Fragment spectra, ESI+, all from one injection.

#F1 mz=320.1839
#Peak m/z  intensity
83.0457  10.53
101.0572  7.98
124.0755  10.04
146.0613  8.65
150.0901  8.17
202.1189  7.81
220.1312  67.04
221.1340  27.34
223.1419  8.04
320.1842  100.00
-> C18H26NO4+; most likely C18H25NO4 as [M+H]+. No structure assigned. A better scan would help confirm this. Eluted at 170 s.
Peak formulas, by exact mass: 124.0755 = C7H10NO+ (loss of C11H16O3) | 150.0901 = C9H12NO+ (loss of C9H14O3) | 202.1189 = C13H16NO+ (loss of C5H10O3) | 220.1312 = C13H18NO2+ (loss of C5H8O2) | 320.1842 = precursor

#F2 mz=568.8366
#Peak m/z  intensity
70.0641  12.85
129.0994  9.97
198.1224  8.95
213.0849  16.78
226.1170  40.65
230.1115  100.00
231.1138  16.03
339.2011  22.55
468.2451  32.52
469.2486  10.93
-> Small ions: 70.0641 C4H8N+. No formula scored well. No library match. Eluted at 204 s.

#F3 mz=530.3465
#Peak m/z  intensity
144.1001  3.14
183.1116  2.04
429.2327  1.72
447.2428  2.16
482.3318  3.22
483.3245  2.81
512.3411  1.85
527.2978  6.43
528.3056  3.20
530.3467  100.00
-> Ion formula probably C31H48NO6+. This ion alone may not settle the call. Eluted at 285 s.

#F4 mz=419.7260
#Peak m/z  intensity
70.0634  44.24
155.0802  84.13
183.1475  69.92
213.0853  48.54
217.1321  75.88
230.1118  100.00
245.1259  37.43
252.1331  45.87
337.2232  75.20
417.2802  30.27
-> Small ions: 70.0634 C4H8N+. Commonly read as 70.0634 (proline immonium), though other structures fit. No formula scored well. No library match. Eluted at 206 s.

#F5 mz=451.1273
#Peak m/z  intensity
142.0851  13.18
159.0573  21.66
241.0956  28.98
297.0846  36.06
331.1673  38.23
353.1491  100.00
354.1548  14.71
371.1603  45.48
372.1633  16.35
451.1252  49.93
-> C15H29N2NaO8PS+; most likely C15H29N2O8PS as [M+Na]+. No structure assigned. Eluted at 188 s.
Possible structures for C15H29N2O8PS [M+Na]+ (probability): butanoyl-4'-phosphopantetheine, CCCC(=O)SCCNC(=O)CCNC(=O)C(O)C(C)(C)COP(=O)(O)O, p=0.41 | CC(C)C(=O)SCCNC(=O)CCNC(=O)C(O)C(C)(C)COP(=O)(O)O (in silico), p=0.04 | other, p=0.55
Peak formulas, by exact mass: 142.0851 = C7H12NO2+ | 159.0573 = C6H11N2OS+ | 353.1491 = C15H26N2NaO4S+ (loss of H3PO4) | 371.1603 = C15H28N2NaO5S+ (loss of HPO3) | 451.1252 = precursor

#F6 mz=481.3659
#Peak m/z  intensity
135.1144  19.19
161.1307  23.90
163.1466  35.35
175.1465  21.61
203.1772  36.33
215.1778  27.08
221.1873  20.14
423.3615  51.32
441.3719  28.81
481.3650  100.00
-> Small ions: 163.1466 C12H19+, 161.1307 C12H17+. No formula scored well. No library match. Eluted at 436 s.

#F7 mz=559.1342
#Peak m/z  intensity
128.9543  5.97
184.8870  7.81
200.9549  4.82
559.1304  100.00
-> Likely siloxane background ion. A better scan would help confirm this. Eluted at 496 s.

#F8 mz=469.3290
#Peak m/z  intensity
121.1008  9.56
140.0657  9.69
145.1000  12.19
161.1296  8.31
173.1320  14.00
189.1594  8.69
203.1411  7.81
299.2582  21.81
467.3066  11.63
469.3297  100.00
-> Ion formula probably C30H45O4+. Eluted at 370 s.
Peak formulas, by exact mass: 121.1008 = C9H13+ | 145.1000 = C11H13+ | 161.1296 = C12H17+ | 173.1320 = C13H17+ | 203.1411 = C14H19O+ | 469.3297 = precursor

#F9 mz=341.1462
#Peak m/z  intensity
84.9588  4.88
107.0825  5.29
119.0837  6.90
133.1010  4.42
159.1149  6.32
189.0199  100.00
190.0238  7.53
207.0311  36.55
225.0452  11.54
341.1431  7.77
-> The ion is C17H22N2NaO4+. This ion alone may not settle the call. Eluted at 228 s.

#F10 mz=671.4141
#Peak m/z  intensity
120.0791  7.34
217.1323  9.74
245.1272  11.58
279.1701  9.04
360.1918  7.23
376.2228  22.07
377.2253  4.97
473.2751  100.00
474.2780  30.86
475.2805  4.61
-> [M+H]+ of C35H54N6O7; a weak lead is CC(C)CC(NC(=O)C(Cc1ccccc1)NC(=O)C1CCCN1C(=O)C1CCCN1C(=O)C(NC(=O)C(N)C(C)C)C(C)C)C(=O)O or something close to it. Eluted at 240 s.
Possible structures for C35H54N6O7 [M+H]+ (probability): CC(C)CC(NC(=O)C(Cc1ccccc1)NC(=O)C1CCCN1C(=O)C1CCCN1C(=O)C(NC(=O)C(N)C(C)C)C(C)C)C(=O)O, p=0.58 | CCC(C)C(NC(=O)C(Cc1ccccc1)NC(=O)C1CCCN1C(=O)C1CCCN1C(=O)C(NC(=O)C(N)C(C)C)C(C)C)C(=O)O (in silico), p=0.05 | other, p=0.37
Peak formulas, by exact mass: 120.0791 = C8H10N+ | 217.1323 = C13H17N2O+ | 245.1272 = C14H17N2O2+ | 360.1918 = C24H26NO2+ | 376.2228 = C25H30NO2+ | 473.2751 = C25H37N4O5+ (loss of C10H18N2O2)

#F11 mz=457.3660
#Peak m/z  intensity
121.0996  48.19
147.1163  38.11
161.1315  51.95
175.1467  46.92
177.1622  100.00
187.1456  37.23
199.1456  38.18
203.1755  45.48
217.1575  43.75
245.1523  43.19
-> C30H49O3+; most likely C30H48O3 as [M+H]+. No structure assigned. Eluted at 424 s.
Peak formulas, by exact mass: 121.0996 = C9H13+ | 147.1163 = C11H15+ | 161.1315 = C12H17+ | 175.1467 = C13H19+ | 177.1622 = C13H21+ | 187.1456 = C14H19+ | 199.1456 = C15H19+ | 217.1575 = C15H21O+ | 245.1523 = C16H21O2+

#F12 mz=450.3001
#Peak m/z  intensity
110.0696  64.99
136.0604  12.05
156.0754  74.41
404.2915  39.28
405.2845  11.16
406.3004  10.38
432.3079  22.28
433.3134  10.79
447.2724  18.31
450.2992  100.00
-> Mass differences fit CH2O2 to 404.2915. No formula scored well. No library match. Eluted at 248 s.

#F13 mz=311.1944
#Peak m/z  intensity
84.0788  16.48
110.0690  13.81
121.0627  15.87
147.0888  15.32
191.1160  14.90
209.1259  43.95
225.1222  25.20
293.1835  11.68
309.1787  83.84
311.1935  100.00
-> Ion formula probably C16H27N2O4+. This spectrum alone may not be enough to confirm it. Eluted at 166 s.
Peak formulas, by exact mass: 84.0788 = C5H10N+ | 121.0627 = C8H9O+ (loss of C8H18N2O3) | 147.0888 = C9H11N2+ (loss of C7H16O4) | 191.1160 = C11H15N2O+ (loss of C5H12O3) | 209.1259 = C11H17N2O2+ (loss of C5H10O2) | 225.1222 = C11H17N2O3+ (loss of C5H10O) | 293.1835 = C16H25N2O3+ (loss of H2O) | 311.1935 = precursor

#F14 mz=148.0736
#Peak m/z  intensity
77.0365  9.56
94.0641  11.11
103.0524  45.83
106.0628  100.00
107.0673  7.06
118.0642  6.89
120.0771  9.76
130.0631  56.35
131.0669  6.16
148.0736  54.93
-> [M+H]+ of C9H9NO, probably O=C1CCc2ccccc2N1. Eluted at 190 s.
Possible structures for C9H9NO [M+H]+ (probability): O=C1CCc2ccccc2N1, p=0.73 | 1,4-dihydroquinolin-3-ol, OC1=CNc2ccccc2C1, p=0.05 | other, p=0.22
Peak formulas, by exact mass: 77.0365 = C6H5+ phenyl | 94.0641 = C6H8N+ (loss of C3H2O) | 103.0524 = C8H7+ (loss of CH3NO) | 106.0628 = C7H8N+ (loss of C2H2O) | 118.0642 = C8H8N+ (loss of CH2O) | 130.0631 = C9H8N+ (loss of H2O) | 148.0736 = precursor

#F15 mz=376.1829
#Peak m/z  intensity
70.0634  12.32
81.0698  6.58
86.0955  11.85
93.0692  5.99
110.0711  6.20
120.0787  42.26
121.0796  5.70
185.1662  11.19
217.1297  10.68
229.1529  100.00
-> Small ions: 93.0692 C7H9+, 86.0955 C5H12N+, 81.0698 C6H9+, 70.0634 C4H8N+. No formula scored well. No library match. Eluted at 200 s.

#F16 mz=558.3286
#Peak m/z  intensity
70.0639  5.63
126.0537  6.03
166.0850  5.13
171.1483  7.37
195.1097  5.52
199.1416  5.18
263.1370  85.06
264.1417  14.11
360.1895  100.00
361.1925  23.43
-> [M+H]+ of C29H43N5O6; probably CC(C)C(N)C(=O)NC(C(=O)N1CCCC1C(=O)N1CCCC1C(=O)NC(Cc1ccccc1)C(=O)O)C(C)C or a near isomer. Eluted at 211 s.
Possible structures for C29H43N5O6 [M+H]+ (probability): CC(C)C(N)C(=O)NC(C(=O)N1CCCC1C(=O)N1CCCC1C(=O)NC(Cc1ccccc1)C(=O)O)C(C)C, p=0.78 | other, p=0.22
Peak formulas, by exact mass: 70.0639 = C4H8N+ | 126.0537 = C6H8NO2+ | 166.0850 = C9H12NO2+ | 171.1483 = C9H19N2O+ | 195.1097 = C10H15N2O2+ | 199.1416 = C10H19N2O2+ | 263.1370 = C14H19N2O3+ | 360.1895 = C19H26N3O4+ (loss of C10H18N2O2)

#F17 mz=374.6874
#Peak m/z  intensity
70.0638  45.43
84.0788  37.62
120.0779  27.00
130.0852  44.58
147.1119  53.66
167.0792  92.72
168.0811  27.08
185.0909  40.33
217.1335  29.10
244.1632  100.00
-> Small ions: 84.0788 C5H10N+, 70.0638 C4H8N+. Commonly read as 84.0788 (lysine or pipecolate immonium), 70.0638 (proline immonium), though other structures fit. No formula scored well. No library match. Eluted at 181 s.

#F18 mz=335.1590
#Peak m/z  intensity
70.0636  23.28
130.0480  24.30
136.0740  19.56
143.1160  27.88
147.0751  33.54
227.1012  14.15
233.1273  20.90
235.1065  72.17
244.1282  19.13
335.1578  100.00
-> Ion formula probably C17H23N2O5+. This ion alone may not settle the call. Eluted at 162 s.
Peak formulas, by exact mass: 70.0636 = C4H8N+ | 130.0480 = C5H8NO3+ | 136.0740 = C8H10NO+ (loss of C9H13NO4) | 143.1160 = C7H15N2O+ (loss of C10H8O4) | 147.0751 = C5H11N2O3+ (loss of C12H12O2) | 227.1012 = C10H15N2O4+ (loss of C7H8O) | 233.1273 = C13H17N2O2+ (loss of C4H6O3) | 235.1065 = C12H15N2O3+ (loss of C5H8O2) | 335.1578 = precursor

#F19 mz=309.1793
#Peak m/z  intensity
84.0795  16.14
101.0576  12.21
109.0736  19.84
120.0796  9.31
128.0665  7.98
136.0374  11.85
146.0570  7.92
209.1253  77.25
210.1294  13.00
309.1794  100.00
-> Ion formula probably C16H25N2O4+. Eluted at 159 s.
Peak formulas, by exact mass: 84.0795 = C5H10N+ | 101.0576 = C5H9O2+ | 109.0736 = C6H9N2+ | 120.0796 = C8H10N+ (loss of C8H15NO4) | 136.0374 = C7H6NO2+ (loss of C9H19NO2) | 209.1253 = C11H17N2O2+ (loss of C5H8O2) | 309.1794 = precursor

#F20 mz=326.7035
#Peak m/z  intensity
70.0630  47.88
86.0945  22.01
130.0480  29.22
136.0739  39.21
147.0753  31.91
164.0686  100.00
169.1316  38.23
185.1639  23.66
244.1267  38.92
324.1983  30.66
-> Small ions: 86.0945 C5H12N+, 70.0630 C4H8N+. Commonly read as 86.0945 (leucine or isoleucine immonium), 70.0630 (proline immonium), though other structures fit. No formula scored well. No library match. Eluted at 186 s.

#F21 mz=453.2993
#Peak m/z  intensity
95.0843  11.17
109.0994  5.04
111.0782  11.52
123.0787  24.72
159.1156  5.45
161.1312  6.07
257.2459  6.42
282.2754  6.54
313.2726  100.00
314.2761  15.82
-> Small ions: 161.1312 C12H17+, 159.1156 C12H15+, 95.0843 C7H11+. No formula scored well. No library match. Eluted at 377 s.

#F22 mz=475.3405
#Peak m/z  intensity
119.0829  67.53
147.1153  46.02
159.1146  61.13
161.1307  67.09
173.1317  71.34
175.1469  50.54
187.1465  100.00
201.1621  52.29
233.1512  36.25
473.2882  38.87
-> C29H47O5+; most likely C29H46O5 as [M+H]+. No structure assigned. Eluted at 317 s.
Peak formulas, by exact mass: 119.0829 = C9H11+ | 147.1153 = C11H15+ | 159.1146 = C12H15+ | 161.1307 = C12H17+ | 173.1317 = C13H17+ | 175.1469 = C13H19+ | 187.1465 = C14H19+ | 201.1621 = C15H21+ | 233.1512 = C15H21O2+

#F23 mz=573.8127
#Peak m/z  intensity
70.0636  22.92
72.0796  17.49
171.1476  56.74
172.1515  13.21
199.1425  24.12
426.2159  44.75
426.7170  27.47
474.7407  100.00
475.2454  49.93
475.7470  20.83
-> Small ions: 72.0796 C4H10N+, 70.0636 C4H8N+. Commonly read as 70.0636 (proline immonium), though other structures fit. No formula scored well. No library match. Eluted at 242 s.

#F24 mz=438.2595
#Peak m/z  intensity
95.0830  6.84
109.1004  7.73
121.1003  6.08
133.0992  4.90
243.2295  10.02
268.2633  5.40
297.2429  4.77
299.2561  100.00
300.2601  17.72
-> Small ions: 121.1003 C9H13+, 109.1004 C8H13+. No formula scored well. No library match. Eluted at 353 s.

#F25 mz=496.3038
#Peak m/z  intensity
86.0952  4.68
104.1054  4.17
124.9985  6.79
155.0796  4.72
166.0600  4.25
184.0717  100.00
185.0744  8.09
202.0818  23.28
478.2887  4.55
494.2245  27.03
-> A weak lead: PC 15:0, C23H46NO8P, [M+H]+. Eluted at 244 s.
Peak formulas, by exact mass: 86.0952 = C5H12N+ | 104.1054 = C5H14NO+ | 124.9985 = C2H6O4P+ | 166.0600 = C5H13NO3P+ | 184.0717 = C5H15NO4P+ | 202.0818 = C5H17NO5P+ | 478.2887 = C23H45NO7P+ (loss of H2O)

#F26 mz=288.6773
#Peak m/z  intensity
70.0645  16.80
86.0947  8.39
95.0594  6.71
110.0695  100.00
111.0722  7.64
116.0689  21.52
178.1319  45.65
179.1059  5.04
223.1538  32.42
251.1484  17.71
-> Small ions: 86.0947 C5H12N+, 70.0645 C4H8N+. Commonly read as 70.0645 (proline immonium), though other structures fit. No formula scored well. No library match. Eluted at 193 s.

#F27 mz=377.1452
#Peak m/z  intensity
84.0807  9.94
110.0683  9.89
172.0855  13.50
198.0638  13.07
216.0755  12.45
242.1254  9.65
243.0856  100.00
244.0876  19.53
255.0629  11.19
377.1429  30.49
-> [M+H]+ of C17H20N4O6, probably Riboflavin, Cc1cc2nc3c(=O)[nH]c(=O)nc-3n(CC(O)C(O)C(O)CO)c2cc1C. Eluted at 168 s.
Possible structures for C17H20N4O6 [M+H]+ (probability): Riboflavin, Cc1cc2nc3c(=O)[nH]c(=O)nc-3n(CC(O)C(O)C(O)CO)c2cc1C, p=0.73 | Cc1cc2nc(-c3nnco3)c(=O)n(CC(O)C(O)C(O)CO)c2cc1C, p=0.08 | Cc1cc2nc3[nH]c(=O)n(CC(O)C(O)C(O)CO)c(=O)c3nc2cc1C, p=0.06 | Cc1cccc2c1nc1c(=O)n(C)c(=O)nc-1n2CC(O)C(O)C(O)CO, p=0.04 | other, p=0.09
Peak formulas, by exact mass: 84.0807 = C5H10N+ | 172.0855 = C10H10N3+ | 198.0638 = C11H8N3O+ (loss of C6H13NO5) | 216.0755 = C11H10N3O2+ (loss of C6H11NO4) | 242.1254 = C14H16N3O+ (loss of C3H5NO5) | 255.0629 = C15H11O4+ (loss of C2H10N4O2) | 377.1429 = precursor

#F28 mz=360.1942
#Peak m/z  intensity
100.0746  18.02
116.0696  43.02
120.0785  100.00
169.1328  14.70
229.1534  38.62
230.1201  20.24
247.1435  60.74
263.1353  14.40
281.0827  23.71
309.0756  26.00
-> Small ions: 169.1328 C9H17N2O+, 116.0696 C5H10NO2+. Formula candidates: C16H30N3O4S+ (score 0.08, explains 78%). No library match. Eluted at 176 s.

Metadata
Sample origin: Mus musculus
MS platform: maXis
This injection: time: day 10; extract: 50% methanol; sex: female; material: feces; method: C18 reverse phase, positive ESI, Bruker maXis Impact; health: healthy; treatment: Salmonella infection
Study: SEED - Mouse Fecal Samples
